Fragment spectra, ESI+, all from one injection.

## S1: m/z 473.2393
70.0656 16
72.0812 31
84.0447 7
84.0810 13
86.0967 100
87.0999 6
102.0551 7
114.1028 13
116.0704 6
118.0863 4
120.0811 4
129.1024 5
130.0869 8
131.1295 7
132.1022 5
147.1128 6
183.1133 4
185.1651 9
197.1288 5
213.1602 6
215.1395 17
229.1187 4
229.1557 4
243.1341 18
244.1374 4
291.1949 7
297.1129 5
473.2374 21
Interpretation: Ion C24H33N4O6+, likely [M+H]+ of C24H32N4O6; structure open. A better scan would help confirm this. (p = 0.87). RT 157 s.
Annotated peaks: 473.2374 precursor; 297.1129 C18H17O4+; 291.1949 C18H27O3+; 243.1341 C11H19N2O4+; 229.1187 C10H17N2O4+; 215.1395 C10H19N2O3+; 213.1602 C11H21N2O2+; 197.1288 C10H17N2O2+; 185.1651 C10H21N2O+; 147.1128 C6H15N2O2+; 132.1022 C6H14NO2+; 131.1295 C5H15N4+; 130.0869 C6H12NO2+; 129.1024 C6H13N2O+; 120.0811 C8H10N+; 116.0704 C5H10NO2+; 114.1028 C5H12N3+; 102.0551 C4H8NO2+; 86.0967 C5H12N+; 84.0810 C5H10N+; 84.0447 C4H6NO+; 72.0812 C4H10N+; 70.0656 C4H8N+

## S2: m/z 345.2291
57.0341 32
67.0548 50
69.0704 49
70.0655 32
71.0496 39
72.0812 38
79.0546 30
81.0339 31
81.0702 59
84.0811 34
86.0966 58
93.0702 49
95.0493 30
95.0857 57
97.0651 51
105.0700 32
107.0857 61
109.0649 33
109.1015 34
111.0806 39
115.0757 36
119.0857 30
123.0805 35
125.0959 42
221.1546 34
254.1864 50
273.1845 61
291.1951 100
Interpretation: Low-mass fragments fit 119.0857 C9H11+, 115.0757 C6H11O2+, 111.0806 C7H11O+, 109.1015 C8H13+, 107.0857 C8H11+, 105.0700 C8H9+, 97.0651 C6H9O+, 95.0857 C7H11+, 95.0493 C6H7O+, 93.0702 C7H9+, 86.0966 C5H12N+, 84.0811 C5H10N+, 81.0702 C6H9+, 81.0339 C5H5O+, 79.0546 C6H7+, 72.0812 C4H10N+, 71.0496 C4H7O+, 70.0655 C4H8N+, 69.0704 C5H9+, 67.0548 C5H7+, 57.0341 C3H5O+. Tentative formulas, best first: C19H29N4O2+ (100% of fragment height). RT 157 s.

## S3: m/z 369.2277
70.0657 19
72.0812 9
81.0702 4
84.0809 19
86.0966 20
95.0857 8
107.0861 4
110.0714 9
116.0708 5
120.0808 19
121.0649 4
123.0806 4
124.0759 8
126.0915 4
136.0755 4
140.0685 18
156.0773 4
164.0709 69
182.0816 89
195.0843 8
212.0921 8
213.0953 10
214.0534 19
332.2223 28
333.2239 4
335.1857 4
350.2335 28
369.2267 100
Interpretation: Low-mass fragments fit 124.0759 C7H10NO+, 120.0808 C8H10N+, 116.0708 C5H10NO2+, 95.0857 C7H11+, 86.0966 C5H12N+, 84.0809 C5H10N+, 81.0702 C6H9+, 72.0812 C4H10N+, 70.0657 C4H8N+. RT 158 s.

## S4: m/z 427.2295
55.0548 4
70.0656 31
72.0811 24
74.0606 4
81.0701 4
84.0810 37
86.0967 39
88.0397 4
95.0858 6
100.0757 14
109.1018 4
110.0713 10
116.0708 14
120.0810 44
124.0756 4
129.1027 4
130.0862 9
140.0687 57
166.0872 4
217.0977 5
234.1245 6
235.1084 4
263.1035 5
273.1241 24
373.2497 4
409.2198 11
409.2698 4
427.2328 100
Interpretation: Mass differences fit H2O to 409.2198. Low-mass fragments fit 166.0872 C9H12NO2+, 129.1027 C6H13N2O+, 120.0810 C8H10N+, 116.0708 C5H10NO2+, 110.0713 C5H8N3+, 109.1018 C8H13+, 95.0858 C7H11+, 88.0397 C3H6NO2+, 86.0967 C5H12N+, 84.0810 C5H10N+, 81.0701 C6H9+, 74.0606 C3H8NO+, 72.0811 C4H10N+, 70.0656 C4H8N+, 55.0548 C4H7+. Tentative formulas, best first: C18H31N6O6+ (97% of fragment height). RT 158 s.

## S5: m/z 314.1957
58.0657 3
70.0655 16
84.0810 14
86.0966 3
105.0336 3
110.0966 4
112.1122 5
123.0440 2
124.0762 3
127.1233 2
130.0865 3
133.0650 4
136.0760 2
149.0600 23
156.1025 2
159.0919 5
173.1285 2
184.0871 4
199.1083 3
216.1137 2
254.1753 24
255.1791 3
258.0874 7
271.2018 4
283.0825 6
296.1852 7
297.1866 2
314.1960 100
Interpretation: Mass differences fit H2O to 296.1852, C2H4O2 to 254.1753. Tentative formulas, best first: C16H28NO5+ (70% of fragment height). The first would be C16H27NO5 as [M+H]+. If C16H28NO5+: fragment formulas: 296.1852 C16H26NO4+, 254.1753 C14H24NO3+, 156.1025 C8H14NO2+, 149.0600 C9H9O2+, 136.0760 C8H10NO+, 133.0650 C9H9O+, 130.0865 C6H12NO2+, 124.0762 C7H10NO+, 123.0440 C7H7O2+, 112.1122 C7H14N+, 110.0966 C7H12N+, 105.0336 C7H5O+, 86.0966 C5H12N+, 84.0810 C5H10N+, 70.0655 C4H8N+, 58.0657 C3H8N+. RT 158 s.

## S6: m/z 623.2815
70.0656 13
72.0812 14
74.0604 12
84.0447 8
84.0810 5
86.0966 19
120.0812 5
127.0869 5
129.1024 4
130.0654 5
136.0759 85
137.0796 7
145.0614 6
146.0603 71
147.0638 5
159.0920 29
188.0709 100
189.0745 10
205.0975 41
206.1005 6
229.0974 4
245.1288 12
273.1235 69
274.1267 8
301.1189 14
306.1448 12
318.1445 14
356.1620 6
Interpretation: Tentative composition C31H39N6O8+. (p = 0.76). RT 158 s.
Annotated peaks: 356.1620 C19H22N3O4+; 318.1445 C16H20N3O4+; 306.1448 C15H20N3O4+; 273.1235 C15H17N2O3+; 245.1288 C14H17N2O2+; 205.0975 C11H13N2O2+; 188.0709 C11H10NO2+; 159.0920 C10H11N2+; 146.0603 C9H8NO+; 145.0614 C5H9N2O3+; 136.0759 C8H10NO+; 130.0654 C9H8N+; 127.0869 C6H11N2O+; 120.0812 C8H10N+; 86.0966 C5H12N+; 84.0810 C5H10N+; 84.0447 C4H6NO+; 74.0604 C3H8NO+; 72.0812 C4H10N+; 70.0656 C4H8N+

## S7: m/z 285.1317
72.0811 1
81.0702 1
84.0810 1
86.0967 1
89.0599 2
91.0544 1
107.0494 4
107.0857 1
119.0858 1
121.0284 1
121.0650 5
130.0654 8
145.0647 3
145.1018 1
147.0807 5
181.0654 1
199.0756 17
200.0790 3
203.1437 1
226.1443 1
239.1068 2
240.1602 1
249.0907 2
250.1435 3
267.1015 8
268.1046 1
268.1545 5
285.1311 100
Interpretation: Tentative composition C12H22NaO6+. This ion alone may not settle the call. RT 158 s.

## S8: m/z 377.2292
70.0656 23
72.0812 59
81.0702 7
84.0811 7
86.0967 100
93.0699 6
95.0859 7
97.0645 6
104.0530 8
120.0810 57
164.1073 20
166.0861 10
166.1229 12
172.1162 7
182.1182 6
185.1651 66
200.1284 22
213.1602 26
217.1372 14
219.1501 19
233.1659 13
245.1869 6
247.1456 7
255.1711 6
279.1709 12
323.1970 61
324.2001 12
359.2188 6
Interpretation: Ion C17H33N2O7+, likely [M+H]+ of C17H32N2O7; structure open. A better scan would help confirm this. (p = 0.80). RT 159 s.
Annotated peaks: 359.2188 C17H31N2O6+; 323.1970 C17H27N2O4+; 279.1709 C15H23N2O3+; 255.1711 C13H23N2O3+; 247.1456 C14H19N2O2+; 245.1869 C12H25N2O3+; 233.1659 C14H21N2O+; 213.1602 C11H21N2O2+; 200.1284 C10H18NO3+; 185.1651 C10H21N2O+; 182.1182 C10H16NO2+; 166.1229 C10H16NO+; 166.0861 C9H12NO2+; 164.1073 C10H14NO+; 120.0810 C8H10N+; 97.0645 C6H9O+; 95.0859 C7H11+; 93.0699 C7H9+; 86.0967 C5H12N+; 84.0811 C5H10N+; 81.0702 C6H9+; 72.0812 C4H10N+; 70.0656 C4H8N+

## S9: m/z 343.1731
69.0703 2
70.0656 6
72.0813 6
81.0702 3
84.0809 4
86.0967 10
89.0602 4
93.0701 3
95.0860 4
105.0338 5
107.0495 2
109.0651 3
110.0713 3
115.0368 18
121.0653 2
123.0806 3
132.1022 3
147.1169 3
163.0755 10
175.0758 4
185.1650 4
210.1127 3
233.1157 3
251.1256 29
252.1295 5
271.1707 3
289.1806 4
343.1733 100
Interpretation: Low-mass fragments fit 147.1169 C11H15+, 132.1022 C6H14NO2+, 121.0653 C8H9O+, 110.0713 C5H8N3+, 109.0651 C7H9O+, 107.0495 C7H7O+, 95.0860 C7H11+, 93.0701 C7H9+, 89.0602 C4H9O2+, 86.0967 C5H12N+, 84.0809 C5H10N+, 81.0702 C6H9+, 72.0813 C4H10N+, 70.0656 C4H8N+, 69.0703 C5H9+. Tentative formulas, best first: C13H23N6O5+ (96% of fragment height). RT 159 s.

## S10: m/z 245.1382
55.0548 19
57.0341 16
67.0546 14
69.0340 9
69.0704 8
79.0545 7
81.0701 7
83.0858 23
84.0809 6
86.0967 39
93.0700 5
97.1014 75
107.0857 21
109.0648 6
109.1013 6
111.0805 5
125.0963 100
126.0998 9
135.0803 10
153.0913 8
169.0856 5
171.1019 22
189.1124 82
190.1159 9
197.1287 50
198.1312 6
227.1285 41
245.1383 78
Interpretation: Mass differences fit H2O to 227.1285, C6H10O5 to 83.0858. Low-mass fragments fit 125.0963 C8H13O+, 109.1013 C8H13+, 107.0857 C8H11+, 97.1014 C7H13+, 93.0700 C7H9+, 86.0967 C5H12N+, 84.0809 C5H10N+, 83.0858 C6H11+, 81.0701 C6H9+, 79.0545 C6H7+, 69.0704 C5H9+, 69.0340 C4H5O+, 67.0546 C5H7+, 57.0341 C3H5O+, 55.0548 C4H7+. RT 159 s.

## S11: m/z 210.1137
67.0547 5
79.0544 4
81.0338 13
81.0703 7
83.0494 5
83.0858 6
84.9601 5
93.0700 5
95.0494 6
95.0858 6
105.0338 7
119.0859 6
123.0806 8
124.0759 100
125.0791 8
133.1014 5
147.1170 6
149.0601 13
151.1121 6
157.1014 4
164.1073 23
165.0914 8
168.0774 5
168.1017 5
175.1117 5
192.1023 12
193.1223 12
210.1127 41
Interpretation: Ion C11H16NO3+, likely [M+H]+ of C11H15NO3; structure open. (p = 0.80). RT 160 s.
Annotated peaks: 210.1127 precursor; 192.1023 C11H14NO2+; 168.1017 C9H14NO2+; 165.0914 C10H13O2+; 164.1073 C10H14NO+; 151.1121 C10H15O+; 149.0601 C9H9O2+; 133.1014 C10H13+; 124.0759 C7H10NO+; 123.0806 C8H11O+; 119.0859 C9H11+; 105.0338 C7H5O+; 95.0858 C7H11+; 95.0494 C6H7O+; 93.0700 C7H9+; 83.0858 C6H11+; 83.0494 C5H7O+; 81.0703 C6H9+; 81.0338 C5H5O+; 79.0544 C6H7+; 67.0547 C5H7+

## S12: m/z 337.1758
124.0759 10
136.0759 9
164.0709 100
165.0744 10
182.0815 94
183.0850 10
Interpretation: Ion C17H25N2O5+, likely [M+H]+ of C17H24N2O5; structure open. A better scan would help confirm this. (p = 0.80). RT 160 s.
Annotated peaks: 182.0815 C9H12NO3+; 164.0709 C9H10NO2+; 136.0759 C8H10NO+; 124.0759 C7H10NO+

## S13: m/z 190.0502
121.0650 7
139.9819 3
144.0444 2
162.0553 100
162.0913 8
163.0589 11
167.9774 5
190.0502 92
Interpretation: Tentatively Kynurenic acid, O=C(O)c1cc(=O)c2ccccc2[nH]1 (C10H7NO3, [M+H]+). Likely class: Quinolines and derivatives. (p = 0.53). RT 161 s.
Annotated peaks: 190.0502 precursor; 162.0553 C9H8NO2+
Ranked candidates for C10H7NO3 [M+H]+: Kynurenic acid, O=C(O)c1cc(=O)c2ccccc2[nH]1, p=0.53; 8-hydroxy-2-quinolinecarboxylic acid, O=C(O)c1ccc2cccc(O)c2n1, p=0.07; something else, p=0.40

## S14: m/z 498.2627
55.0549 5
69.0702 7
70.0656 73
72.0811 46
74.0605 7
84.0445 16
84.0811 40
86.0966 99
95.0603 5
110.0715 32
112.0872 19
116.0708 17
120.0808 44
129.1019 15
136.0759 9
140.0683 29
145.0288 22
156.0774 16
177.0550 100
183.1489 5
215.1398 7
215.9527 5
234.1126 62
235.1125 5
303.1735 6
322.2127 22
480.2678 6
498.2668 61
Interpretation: Low-mass fragments fit 136.0759 C8H10NO+, 120.0808 C8H10N+, 116.0708 C5H10NO2+, 95.0603 C5H7N2+, 86.0966 C5H12N+, 84.0811 C5H10N+, 84.0445 C4H6NO+, 74.0605 C3H8NO+, 72.0811 C4H10N+, 70.0656 C4H8N+, 69.0702 C5H9+. RT 161 s.

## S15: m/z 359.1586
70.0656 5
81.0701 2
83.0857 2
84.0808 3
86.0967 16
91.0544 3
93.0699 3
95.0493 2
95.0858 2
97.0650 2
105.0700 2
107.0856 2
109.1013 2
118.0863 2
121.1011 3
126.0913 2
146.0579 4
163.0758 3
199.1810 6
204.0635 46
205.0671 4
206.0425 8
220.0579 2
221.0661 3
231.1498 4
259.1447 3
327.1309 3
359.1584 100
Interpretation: Ion C17H24N2NaO5+, likely [M+Na]+ of C17H24N2O5; structure open. (p = 0.72). RT 162 s.
Annotated peaks: 359.1584 precursor; 327.1309 C16H20N2NaO4+; 259.1447 C15H19N2O2+; 231.1498 C14H19N2O+; 220.0579 C9H11NNaO4+; 206.0425 C8H9NNaO4+; 204.0635 C9H11NNaO3+; 163.0758 C10H11O2+; 146.0579 C7H9NNaO+; 126.0913 C7H12NO+; 118.0863 C5H12NO2+; 109.1013 C8H13+; 107.0856 C8H11+; 105.0700 C8H9+; 97.0650 C6H9O+; 95.0858 C7H11+; 93.0699 C7H9+; 91.0544 C7H7+; 86.0967 C5H12N+; 84.0808 C5H10N+; 81.0701 C6H9+; 70.0656 C4H8N+

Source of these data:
Organism: Mus musculus
MS platform: Q Exactive
Study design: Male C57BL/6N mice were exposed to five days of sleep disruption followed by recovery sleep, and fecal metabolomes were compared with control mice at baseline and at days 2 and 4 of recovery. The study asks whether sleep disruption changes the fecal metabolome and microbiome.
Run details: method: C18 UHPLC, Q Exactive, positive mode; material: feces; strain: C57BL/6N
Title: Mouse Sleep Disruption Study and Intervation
Tags: Sleep Disruption
Repository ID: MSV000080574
